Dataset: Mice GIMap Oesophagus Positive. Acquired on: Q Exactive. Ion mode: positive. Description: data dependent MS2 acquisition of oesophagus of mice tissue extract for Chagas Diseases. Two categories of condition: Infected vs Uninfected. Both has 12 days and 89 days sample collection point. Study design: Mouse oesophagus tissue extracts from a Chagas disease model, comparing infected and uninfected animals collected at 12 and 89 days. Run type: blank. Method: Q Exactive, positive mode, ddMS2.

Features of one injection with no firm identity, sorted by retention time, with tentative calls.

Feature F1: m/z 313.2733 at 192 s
313.274 100 precursor
295.226 4
234.935 3
149.023 15
109.101 4 C8H13+
107.086 3 C8H11+
97.101 6 C7H13+
95.086 25 C7H11+
93.070 4 C7H9+
91.054 36 C7H7+
85.101 15 C6H13+
83.086 6 C6H11+
81.070 22 C6H9+
79.054 3 C6H7+
71.086 30 C5H11+
69.070 14 C5H9+
67.054 16 C5H7+
57.070 52 C4H9+
57.034 14 C3H5O+
55.054 6 C4H7+
What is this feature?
Probably MG 16:0, C19H38O4, as [M+H-H2O]+.

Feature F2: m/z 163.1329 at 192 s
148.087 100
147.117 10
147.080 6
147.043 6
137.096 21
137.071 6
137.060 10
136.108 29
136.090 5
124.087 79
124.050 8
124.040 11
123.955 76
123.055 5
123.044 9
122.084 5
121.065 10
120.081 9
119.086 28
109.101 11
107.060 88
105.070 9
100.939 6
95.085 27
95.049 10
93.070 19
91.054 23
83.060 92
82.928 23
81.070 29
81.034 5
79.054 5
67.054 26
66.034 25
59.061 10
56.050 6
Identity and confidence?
Ion formula C8H19O3+; adduct and structure open. A better scan would help confirm this. Some main peaks are unassigned, so the spectrum may be mixed.

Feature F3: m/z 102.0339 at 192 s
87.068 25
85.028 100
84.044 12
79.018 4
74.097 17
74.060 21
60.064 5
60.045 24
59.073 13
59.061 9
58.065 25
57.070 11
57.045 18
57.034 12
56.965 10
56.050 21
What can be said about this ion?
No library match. No confident formula.

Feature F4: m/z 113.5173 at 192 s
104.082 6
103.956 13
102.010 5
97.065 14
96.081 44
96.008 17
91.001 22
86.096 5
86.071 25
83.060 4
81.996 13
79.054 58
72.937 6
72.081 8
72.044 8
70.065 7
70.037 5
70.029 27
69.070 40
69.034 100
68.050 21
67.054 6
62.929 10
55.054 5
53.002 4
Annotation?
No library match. No confident formula.

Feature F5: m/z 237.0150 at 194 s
237.015 100 precursor
193.973 9
191.027 6 C9H7N2OS+ (loss of CH2S)
177.012 70 C8H5N2OS+ (loss of C2H4S)
152.016 43 C7H6NOS+ (loss of C3H3NS)
95.085 7
86.006 16 C3H4NS+
83.085 3
81.070 7
67.054 7
61.011 48 C2H5S+
55.054 5
Annotation?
Tentatively 2-(4,5-dihydro-1,3-thiazol-2-yl)-1,3-benzothiazol-6-ol, Oc1ccc2nc(C3=NCCS3)sc2c1 (C10H8N2OS2, [M+H]+). Class: Benzothiazoles.
Possible structures for C10H8N2OS2 [M+H]+ (probability): 2-(4,5-dihydro-1,3-thiazol-2-yl)-1,3-benzothiazol-6-ol, Oc1ccc2nc(C3=NCCS3)sc2c1, p=0.52 | 2-(4,5-dihydro-1,3-thiazol-2-yl)-1,2-benzothiazol-3-one, O=c1c2ccccc2sn1C1=NCCS1, p=0.04 | 2-(4,5-dihydro-1,3-thiazol-2-yl)-1,3-benzothiazol-4-ol, Oc1cccc2sc(C3=NCCS3)nc12, p=0.04 | none of these, p=0.40

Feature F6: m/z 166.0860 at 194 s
166.086 6 precursor
142.967 33
125.082 5
124.087 24
120.081 100 C8H10N+ phenylalanine immonium
103.054 8 C8H7+ (loss of CH5NO2)
83.930 8
What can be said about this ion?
Likely Phenylalanine, NC(Cc1ccccc1)C(=O)O (C9H11NO2, [M+H]+). A better scan would help confirm this.
Possible structures for C9H11NO2 [M+H]+ (probability): Phenylalanine, NC(Cc1ccccc1)C(=O)O, p=0.83 | none of these, p=0.17

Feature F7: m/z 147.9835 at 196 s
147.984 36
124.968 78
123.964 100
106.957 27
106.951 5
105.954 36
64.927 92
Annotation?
Likely inorganic or metal-containing ion.

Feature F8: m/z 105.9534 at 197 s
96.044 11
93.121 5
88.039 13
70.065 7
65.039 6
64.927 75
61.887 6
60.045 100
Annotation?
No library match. No confident formula.
